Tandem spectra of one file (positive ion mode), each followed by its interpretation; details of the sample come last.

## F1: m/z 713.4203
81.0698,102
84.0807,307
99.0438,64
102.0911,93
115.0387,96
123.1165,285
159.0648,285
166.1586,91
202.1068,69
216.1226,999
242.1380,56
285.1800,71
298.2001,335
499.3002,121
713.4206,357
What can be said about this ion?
Best ion formula, uncertain: C36H61N2O12+. Estimated probability 0.67. It comes off at 2.5 min.
Fragment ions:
- 81.0698 C6H9+
- 84.0807 C5H10N+
- 99.0438 C5H7O2+
- 102.0911 C5H12NO+
- 115.0387 C5H7O3+
- 123.1165 C9H15+
- 159.0648 C7H11O4+
- 166.1586 C11H20N+
- 202.1068 C9H16NO4+
- 216.1226 C10H18NO4+
- 242.1380 C12H20NO4+
- 285.1800 C14H25N2O4+
- 298.2001 C16H28NO4+
- 499.3002 C25H43N2O8+
- 713.4206 C36H61N2O12+ (precursor)

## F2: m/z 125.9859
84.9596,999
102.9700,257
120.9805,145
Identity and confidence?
Reads as calcium adduct ion (CaC3H4NO2+). Estimated probability 0.65. It comes off at 2.5 min.

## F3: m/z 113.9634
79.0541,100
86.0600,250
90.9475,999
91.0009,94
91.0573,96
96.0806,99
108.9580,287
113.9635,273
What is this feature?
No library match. No confident formula. It comes off at 2.6 min.

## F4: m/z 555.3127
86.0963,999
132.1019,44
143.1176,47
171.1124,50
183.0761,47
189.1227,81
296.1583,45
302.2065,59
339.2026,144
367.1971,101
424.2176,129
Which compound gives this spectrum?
Likely formula C25H42N6O8 ([M+H]+, ion C25H43N6O8+). Estimated probability 0.74. It comes off at 2.6 min.
Fragment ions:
- 86.0963 C5H12N+
- 132.1019 C6H14NO2+
- 143.1176 C7H15N2O+
- 171.1124 C8H15N2O2+
- 183.0761 C8H11N2O3+
- 189.1227 C8H17N2O3+
- 302.2065 C14H28N3O4+
- 339.2026 C16H27N4O4+
- 367.1971 C17H27N4O5+
- 424.2176 C19H30N5O6+

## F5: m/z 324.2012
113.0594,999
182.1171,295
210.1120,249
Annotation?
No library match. Ranked ion formulas (unconfirmed): C14H30NO7+ 0.28. Small ions: 113.0594 C6H9O2+. It comes off at 2.6 min.

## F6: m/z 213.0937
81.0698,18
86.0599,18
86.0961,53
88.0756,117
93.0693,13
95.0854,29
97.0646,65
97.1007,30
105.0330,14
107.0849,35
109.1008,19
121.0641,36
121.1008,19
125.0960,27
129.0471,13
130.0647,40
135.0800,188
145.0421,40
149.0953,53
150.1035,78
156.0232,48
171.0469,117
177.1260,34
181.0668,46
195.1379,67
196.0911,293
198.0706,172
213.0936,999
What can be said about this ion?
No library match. No confident formula. Losses from the precursor: CH4O to 181.0668, C3H6 to 171.0469. Small ions: 135.0800 C9H11O+, 125.0960 C8H13O+, 121.1008 C9H13+, 109.1008 C8H13+, 107.0849 C8H11+, 97.1007 C7H13+, 97.0646 C6H9O+, 95.0854 C7H11+, 88.0756 C4H10NO+, 86.0599 C4H8NO+, 81.0698 C6H9+. It comes off at 2.7 min.

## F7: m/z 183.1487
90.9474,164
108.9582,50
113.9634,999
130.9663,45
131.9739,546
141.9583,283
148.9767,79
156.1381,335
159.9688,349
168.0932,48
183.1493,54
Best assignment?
The ion is C10H19N2O+. This scan alone may not settle the call. Much of the strong signal is not assigned to this ion. It comes off at 2.7 min.

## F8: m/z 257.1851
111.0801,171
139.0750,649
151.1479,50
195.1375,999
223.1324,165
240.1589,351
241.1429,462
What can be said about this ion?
Likely formula C13H21NO3 ([M+NH4]+, ion C13H25N2O3+). Estimated probability 0.83. It comes off at 2.8 min.
Fragment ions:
- 111.0801 C7H11O+
- 139.0750 C8H11O2+
- 151.1479 C11H19+
- 195.1375 C12H19O2+ (CH6N2O lost)
- 240.1589 C13H22NO3+ (NH3 lost)

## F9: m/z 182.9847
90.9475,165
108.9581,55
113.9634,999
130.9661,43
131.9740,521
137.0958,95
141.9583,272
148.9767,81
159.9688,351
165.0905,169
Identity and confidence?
Likely inorganic or metal-containing ion. Estimated probability 0.80. It comes off at 2.8 min.

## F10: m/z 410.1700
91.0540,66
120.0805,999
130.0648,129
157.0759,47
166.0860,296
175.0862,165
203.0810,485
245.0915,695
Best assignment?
Likely formula C22H23N3O5 ([M+H]+, ion C22H24N3O5+). Likely class: Carboxylic acids and derivatives. Estimated probability 0.81. It comes off at 2.8 min.
Candidates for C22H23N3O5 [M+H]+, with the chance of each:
- O=C(CC1NC(=O)C(Cc2ccccc2)NC1=O)NC(Cc1ccccc1)C(=O)O (in silico): 17%
- other: 83%
Fragment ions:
- 91.0540 C7H7+
- 120.0805 C8H10N+
- 130.0648 C9H8N+
- 157.0759 C10H9N2+
- 166.0860 C9H12NO2+
- 175.0862 C10H11N2O+
- 203.0810 C11H11N2O2+
- 245.0915 C13H13N2O3+

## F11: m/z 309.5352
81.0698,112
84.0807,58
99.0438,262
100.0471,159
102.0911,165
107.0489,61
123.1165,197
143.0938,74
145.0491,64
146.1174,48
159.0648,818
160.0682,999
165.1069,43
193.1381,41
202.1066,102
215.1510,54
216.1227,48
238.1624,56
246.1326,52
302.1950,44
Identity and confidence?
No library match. No confident formula. Small ions: 107.0489 C7H7O+, 102.0911 C5H12NO+, 99.0438 C5H7O2+, 84.0807 C5H10N+, 81.0698 C6H9+. It comes off at 2.8 min.

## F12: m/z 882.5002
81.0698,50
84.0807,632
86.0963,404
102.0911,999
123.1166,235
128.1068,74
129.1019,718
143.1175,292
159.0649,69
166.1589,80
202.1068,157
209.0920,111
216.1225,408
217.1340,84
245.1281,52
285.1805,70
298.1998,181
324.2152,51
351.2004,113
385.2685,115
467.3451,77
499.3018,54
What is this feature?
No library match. No confident formula. Small ions: 166.1589 C11H20N+, 143.1175 C7H15N2O+, 129.1019 C6H13N2O+, 128.1068 C7H14NO+, 123.1166 C9H15+, 102.0911 C5H12NO+, 86.0963 C5H12N+, 84.0807 C5H10N+, 81.0698 C6H9+. Possible markers: 86.0963 (leucine or isoleucine immonium), 84.0807 (lysine or pipecolate immonium). It comes off at 2.9 min.

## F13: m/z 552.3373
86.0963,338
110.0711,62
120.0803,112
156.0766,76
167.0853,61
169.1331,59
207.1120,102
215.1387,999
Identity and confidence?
Best ion formula, uncertain: C27H46N5O7+. Estimated probability 0.51. It comes off at 2.9 min.
Fragment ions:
- 86.0963 C5H12N+
- 110.0711 C5H8N3+
- 120.0803 C8H10N+
- 156.0766 C6H10N3O2+
- 167.0853 C13H11+
- 169.1331 C9H17N2O+
- 207.1120 C11H15N2O2+
- 215.1387 C10H19N2O3+

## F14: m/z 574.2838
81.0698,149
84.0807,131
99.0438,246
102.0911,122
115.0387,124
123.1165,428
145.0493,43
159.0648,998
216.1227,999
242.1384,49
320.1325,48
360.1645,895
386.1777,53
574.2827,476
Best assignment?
Best ion formula, uncertain: C27H44NO12+. Estimated probability 0.78. It comes off at 2.9 min.
Fragment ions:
- 81.0698 C6H9+
- 84.0807 C5H10N+
- 99.0438 C5H7O2+
- 102.0911 C5H12NO+
- 115.0387 C5H7O3+
- 123.1165 C9H15+
- 145.0493 C6H9O4+
- 159.0648 C7H11O4+
- 216.1227 C10H18NO4+
- 242.1384 C12H20NO4+
- 320.1325 C13H22NO8+
- 360.1645 C16H26NO8+
- 574.2827 C27H44NO12+ (precursor)

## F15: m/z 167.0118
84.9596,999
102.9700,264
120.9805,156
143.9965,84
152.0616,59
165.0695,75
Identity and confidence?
Likely inorganic or metal-containing ion. Estimated probability 0.80. It comes off at 2.9 min.

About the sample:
Source: Homo sapiens
Mass spectrometer: Q Exactive
Run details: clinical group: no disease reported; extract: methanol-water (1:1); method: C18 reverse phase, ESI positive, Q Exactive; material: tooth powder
Title: phase2 1000 teeth
Tags: Teeth, Stains
Accession: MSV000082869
